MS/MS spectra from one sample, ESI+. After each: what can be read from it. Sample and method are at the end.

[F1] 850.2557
**30-100%** 299.0490 / 355.0601 / 356.0598 / 359.0192
**10-30%** 223.0455 [C7H11O8+] / 281.0388 / 284.9959 [C6H7NO12+•] / 300.0508 / 357.0577 / 360.0182 [C9H12O15+•] / 371.0924 [C23H15O5+] / 372.0928 / 429.0815 [C21H17O10+] / 430.0832
**0-10%** 167.0311 / 225.0261 / 373.0870 / 445.1144 [C22H21O10+]
Ion formula probably C42H44NO18+. Another ion of the same compound would help confirm this. tR 7.6 min.

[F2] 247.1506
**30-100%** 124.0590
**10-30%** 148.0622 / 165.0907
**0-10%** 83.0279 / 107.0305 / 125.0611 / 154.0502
No formula scored well. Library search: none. tR 7.9 min.

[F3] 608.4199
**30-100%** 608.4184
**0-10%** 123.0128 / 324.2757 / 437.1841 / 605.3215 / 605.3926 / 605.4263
Ion formula probably C31H64NO6P2+. A better scan would help confirm this. tR 7.9 min.

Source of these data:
Source given for the study: Skin microbe isolates
MS platform: impact HD
Preparation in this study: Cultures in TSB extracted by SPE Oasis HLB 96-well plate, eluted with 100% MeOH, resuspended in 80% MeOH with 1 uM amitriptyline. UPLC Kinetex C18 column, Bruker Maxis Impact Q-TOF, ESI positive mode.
Sample metadata: medium: TSB; material: culture extract of skin isolate; setting: human skin isolate; extract: SPE HLB, 100% MeOH elution
Data set: Human Skin Microbiome Isolates
